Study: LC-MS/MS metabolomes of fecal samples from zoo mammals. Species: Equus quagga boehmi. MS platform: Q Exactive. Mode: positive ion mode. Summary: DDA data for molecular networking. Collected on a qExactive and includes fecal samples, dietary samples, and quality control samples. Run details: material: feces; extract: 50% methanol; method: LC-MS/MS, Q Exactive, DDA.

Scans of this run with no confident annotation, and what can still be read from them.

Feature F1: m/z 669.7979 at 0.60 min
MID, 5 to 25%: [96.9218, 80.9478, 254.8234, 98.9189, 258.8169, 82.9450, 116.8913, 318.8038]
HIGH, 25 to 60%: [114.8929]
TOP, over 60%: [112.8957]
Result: Reads as inorganic or metal-containing ion.

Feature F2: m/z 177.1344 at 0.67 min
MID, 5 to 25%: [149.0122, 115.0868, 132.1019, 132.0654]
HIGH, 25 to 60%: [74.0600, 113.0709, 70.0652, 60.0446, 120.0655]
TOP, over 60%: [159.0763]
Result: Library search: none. Formula: undetermined. Fragments with one fitting formula: 132.1019 C6H14NO2+, 120.0655 C4H10NO3+, 115.0868 C5H11N2O+, 74.0600 C3H8NO+, 70.0652 C4H8N+, 60.0446 C2H6NO+. Commonly read as 70.0652 (proline immonium), though other structures fit.

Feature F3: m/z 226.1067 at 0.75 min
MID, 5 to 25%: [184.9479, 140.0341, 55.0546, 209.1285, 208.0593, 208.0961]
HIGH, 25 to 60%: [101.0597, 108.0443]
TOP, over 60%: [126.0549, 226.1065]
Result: C11H16NO4+; most likely C11H15NO4 as [M+H]+. No structure assigned.
Fragment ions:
  226.1065 C11H16NO4+ (precursor)
  208.0961 C11H14NO3+
  140.0341 C6H6NO3+
  126.0549 C6H8NO2+
  108.0443 C6H6NO+
  101.0597 C5H9O2+
  55.0546 C4H7+

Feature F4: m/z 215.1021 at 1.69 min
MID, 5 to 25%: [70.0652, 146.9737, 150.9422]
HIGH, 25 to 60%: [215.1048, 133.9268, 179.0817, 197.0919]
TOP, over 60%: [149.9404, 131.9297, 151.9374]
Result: Ion formula probably C9H15N2O4+. This scan alone may not settle the call. Some main peaks are unassigned, so the spectrum may be mixed.

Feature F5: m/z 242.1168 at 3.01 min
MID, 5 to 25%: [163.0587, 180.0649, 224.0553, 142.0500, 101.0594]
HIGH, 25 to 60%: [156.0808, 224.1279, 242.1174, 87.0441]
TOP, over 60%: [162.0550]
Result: Ion formula probably C15H16NO2+.
Fragment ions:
  242.1174 C15H16NO2+ (precursor)
  162.0550 C9H8NO2+
  156.0808 C11H10N+
  101.0594 C5H9O2+
  87.0441 C4H7O2+

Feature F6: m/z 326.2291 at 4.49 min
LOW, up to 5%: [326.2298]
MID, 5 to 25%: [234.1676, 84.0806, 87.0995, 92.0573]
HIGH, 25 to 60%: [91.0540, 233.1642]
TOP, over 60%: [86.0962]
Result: Likely Denatonium, CC[N+](CC)(CC(=O)Nc1c(C)cccc1C)Cc1ccccc1 (C21H29N2O, [M]+). What was isolated is the M+1 isotope of that ion.

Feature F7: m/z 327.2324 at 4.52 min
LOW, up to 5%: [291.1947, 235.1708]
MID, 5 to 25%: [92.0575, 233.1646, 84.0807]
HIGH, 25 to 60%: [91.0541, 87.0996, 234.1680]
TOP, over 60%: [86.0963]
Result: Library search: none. Formula: undetermined. Fragments with one fitting formula: 91.0541 C7H7+, 86.0963 C5H12N+, 84.0807 C5H10N+. Commonly read as 91.0541 (benzyl or tropylium), 86.0963 (leucine or isoleucine immonium), though other structures fit.

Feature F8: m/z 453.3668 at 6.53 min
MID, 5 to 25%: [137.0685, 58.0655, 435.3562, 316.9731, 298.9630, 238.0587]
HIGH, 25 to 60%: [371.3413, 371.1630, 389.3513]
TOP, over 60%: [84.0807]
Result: Ion formula probably C26H49N2O4+.
Fragment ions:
  389.3513 C25H45N2O+
  371.3413 C25H43N2+
  84.0807 C5H10N+
  58.0655 C3H8N+

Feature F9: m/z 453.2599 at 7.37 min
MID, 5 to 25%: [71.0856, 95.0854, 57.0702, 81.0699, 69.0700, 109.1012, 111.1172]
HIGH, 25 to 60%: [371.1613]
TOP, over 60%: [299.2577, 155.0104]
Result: C21H42O8P+; most likely C21H41O8P as [M+H]+. No structure assigned. This scan alone may not settle the call.
Fragment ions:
  299.2577 C18H35O3+
  155.0104 C3H8O5P+
  111.1172 C8H15+
  109.1012 C8H13+
  95.0854 C7H11+
  81.0699 C6H9+
  71.0856 C5H11+
  69.0700 C5H9+
  57.0702 C4H9+

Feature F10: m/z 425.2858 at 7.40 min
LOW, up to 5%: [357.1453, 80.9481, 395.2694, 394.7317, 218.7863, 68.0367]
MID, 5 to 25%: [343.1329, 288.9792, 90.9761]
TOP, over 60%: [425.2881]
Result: Ion formula probably C22H42NaO6+. Another ion of the same compound would help confirm this.

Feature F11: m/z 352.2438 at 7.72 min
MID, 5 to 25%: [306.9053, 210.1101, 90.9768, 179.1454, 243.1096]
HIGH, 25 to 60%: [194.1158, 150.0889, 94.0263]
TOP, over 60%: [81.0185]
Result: C18H35NNaO4+; most likely C18H35NO4 as [M+Na]+. No structure assigned.
Candidates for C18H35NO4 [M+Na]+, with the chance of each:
  CCCCCCCCC1OOC(CCCCCCCC(N)=O)O1 (in silico) (0.19)
  none of these (0.81)
Fragment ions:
  210.1101 C9H17NNaO3+
  194.1158 C9H17NNaO2+
  150.0889 C7H13NNaO+
  94.0263 C3H5NNaO+
  81.0185 CH5O4+

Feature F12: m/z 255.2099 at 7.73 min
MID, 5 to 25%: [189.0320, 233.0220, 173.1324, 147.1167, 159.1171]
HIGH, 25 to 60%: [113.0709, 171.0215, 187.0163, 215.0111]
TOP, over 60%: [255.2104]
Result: Ion formula probably C19H27+. Possibly formed in the source. Some main peaks are unassigned, so the spectrum may be mixed.

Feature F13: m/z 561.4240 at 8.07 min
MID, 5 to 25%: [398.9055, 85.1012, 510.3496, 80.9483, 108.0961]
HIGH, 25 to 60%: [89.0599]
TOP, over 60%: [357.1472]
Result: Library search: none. Formula: undetermined. Fragments with one fitting formula: 89.0599 C4H9O2+, 85.1012 C6H13+. Commonly read as 89.0599 (polyethylene glycol unit), though other structures fit.

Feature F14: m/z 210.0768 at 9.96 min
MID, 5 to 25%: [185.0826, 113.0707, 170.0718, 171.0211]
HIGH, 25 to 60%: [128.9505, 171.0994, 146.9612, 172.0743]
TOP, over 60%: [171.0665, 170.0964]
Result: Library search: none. Formula: undetermined. Fragments with one fitting formula: 171.0665 C9H7N4+.

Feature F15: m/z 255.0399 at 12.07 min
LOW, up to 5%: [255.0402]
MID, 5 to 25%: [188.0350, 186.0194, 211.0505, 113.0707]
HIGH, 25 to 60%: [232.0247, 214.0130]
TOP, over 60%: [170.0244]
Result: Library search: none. Ranked ion formulas (unconfirmed): C8H12N2NaO4S+ 0.08.

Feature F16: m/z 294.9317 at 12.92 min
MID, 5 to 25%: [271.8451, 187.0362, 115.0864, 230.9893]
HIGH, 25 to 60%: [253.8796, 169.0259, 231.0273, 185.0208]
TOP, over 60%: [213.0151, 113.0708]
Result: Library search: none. Formula: undetermined.
